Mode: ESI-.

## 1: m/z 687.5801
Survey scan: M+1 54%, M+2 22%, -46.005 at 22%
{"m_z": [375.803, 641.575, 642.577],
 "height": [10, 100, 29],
 "annotation": ["", "C39H77O6- (CH2O2 lost)", ""]}
Annotation: Tentative composition C40H79O8-. This scan alone may not settle the call. (p = 0.78). RT 10.7 min.

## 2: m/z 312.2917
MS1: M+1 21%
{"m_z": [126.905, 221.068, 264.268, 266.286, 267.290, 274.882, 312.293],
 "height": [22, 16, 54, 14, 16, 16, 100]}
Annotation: Ion formula C19H38NO2-; adduct and structure open. This scan alone may not settle the call. RT 10.7 min.

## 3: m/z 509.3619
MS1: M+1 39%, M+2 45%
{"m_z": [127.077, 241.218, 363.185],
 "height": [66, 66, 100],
 "annotation": ["C7H11O2-", "C15H29O2-", ""]}
Annotation: Tentative composition C27H54ClO6-. Another ion of the same compound would help confirm this. (p = 0.87). RT 10.6 min.

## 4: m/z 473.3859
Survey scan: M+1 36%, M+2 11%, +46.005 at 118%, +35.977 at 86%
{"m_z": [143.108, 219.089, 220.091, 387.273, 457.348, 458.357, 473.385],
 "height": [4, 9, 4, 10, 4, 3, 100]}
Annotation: Ion formula C27H53O6-; adduct and structure open. This scan alone may not settle the call. RT 10.7 min.

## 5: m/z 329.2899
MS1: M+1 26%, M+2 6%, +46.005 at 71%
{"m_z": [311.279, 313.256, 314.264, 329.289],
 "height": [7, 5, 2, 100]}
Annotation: Tentative composition C19H38NO3-. What was isolated is the M+1 isotope of that ion. RT 10.6 min.

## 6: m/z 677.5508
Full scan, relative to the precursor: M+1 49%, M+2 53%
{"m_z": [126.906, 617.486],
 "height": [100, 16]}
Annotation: Likely inorganic or metal-containing ion. This scan alone may not settle the call. (p = 0.78). RT 10.6 min.

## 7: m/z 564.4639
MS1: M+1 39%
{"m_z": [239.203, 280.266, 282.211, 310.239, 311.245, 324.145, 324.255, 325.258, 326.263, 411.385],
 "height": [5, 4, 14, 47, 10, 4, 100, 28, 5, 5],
 "annotation": ["", "C18H34NO-", "", "C18H32NO3-", "", "", "C19H34NO3-", "", "", "C26H51O3-"]}
Annotation: C34H62NO5-; most likely C34H63NO5 as [M-H]-. No structure assigned. (p = 0.86). RT 10.6 min.
Possible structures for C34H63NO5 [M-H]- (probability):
  CC(C)CCCCCCCC=CCCC(=O)OC(CCCCCCCCCCCC(C)C)CC(=O)NCC(=O)O: 0.30
  CCCCCC=CCCCCCCCC(=O)OC(CCCCCCCC)CCCCCCCC(=O)NCC(=O)O: 0.27
  not listed: 0.43

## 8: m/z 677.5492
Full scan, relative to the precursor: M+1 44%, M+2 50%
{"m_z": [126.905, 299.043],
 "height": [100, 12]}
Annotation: Likely inorganic or metal-containing ion. This scan alone may not settle the call. (p = 0.78). RT 10.6 min.

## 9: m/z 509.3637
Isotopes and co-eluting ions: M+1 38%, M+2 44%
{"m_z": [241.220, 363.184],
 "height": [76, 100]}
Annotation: Tentative composition C27H54ClO6-. Another ion of the same compound would help confirm this. RT 10.8 min.

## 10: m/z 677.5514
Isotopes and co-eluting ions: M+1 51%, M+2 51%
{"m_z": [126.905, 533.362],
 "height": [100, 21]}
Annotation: Likely inorganic or metal-containing ion. This scan alone may not settle the call. (p = 0.78). RT 10.7 min.

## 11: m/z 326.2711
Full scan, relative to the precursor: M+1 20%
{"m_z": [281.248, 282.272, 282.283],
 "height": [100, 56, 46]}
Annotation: Ion formula C19H36NO3-; adduct and structure open. This scan alone may not settle the call. RT 10.8 min.

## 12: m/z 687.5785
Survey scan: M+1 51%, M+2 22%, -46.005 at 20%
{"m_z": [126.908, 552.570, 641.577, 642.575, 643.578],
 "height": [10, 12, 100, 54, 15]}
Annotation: Likely inorganic or metal-containing ion. (p = 0.80). RT 10.8 min.

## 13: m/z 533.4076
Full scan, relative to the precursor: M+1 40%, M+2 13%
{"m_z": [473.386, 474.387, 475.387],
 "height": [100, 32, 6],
 "annotation": ["C27H53O6- (C2H4O2 lost)", "", ""]}
Annotation: Tentative composition C29H57O8-. Another ion of the same compound would help confirm this. (p = 0.56). RT 10.7 min.

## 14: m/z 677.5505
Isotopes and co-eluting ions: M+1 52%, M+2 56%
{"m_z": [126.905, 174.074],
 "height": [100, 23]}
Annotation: Likely inorganic or metal-containing ion. This scan alone may not settle the call. (p = 0.78). RT 10.6 min.

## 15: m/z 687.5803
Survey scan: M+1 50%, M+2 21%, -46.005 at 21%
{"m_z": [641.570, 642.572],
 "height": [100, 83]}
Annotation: Tentative composition C40H79O8-. This scan alone may not settle the call. RT 10.8 min.

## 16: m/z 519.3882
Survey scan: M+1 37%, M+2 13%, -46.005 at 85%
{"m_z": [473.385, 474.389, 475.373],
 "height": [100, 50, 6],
 "annotation": ["C27H53O6- (CH2O2 lost)", "", ""]}
Annotation: Tentative composition C28H55O8-. (p = 0.72). RT 10.8 min.

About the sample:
Species: Asparagopsis taxiformis
MS platform: Bruker timsTOF
Sample metadata: time: Winter; material: gametophyte thalli; sampling year: 2023; extract: crude extract; fractiontype: Crude; chromatography: Reversed phase; Phenomenex Kinetex C18 (50 x 2.1mm,1.7um)
Project: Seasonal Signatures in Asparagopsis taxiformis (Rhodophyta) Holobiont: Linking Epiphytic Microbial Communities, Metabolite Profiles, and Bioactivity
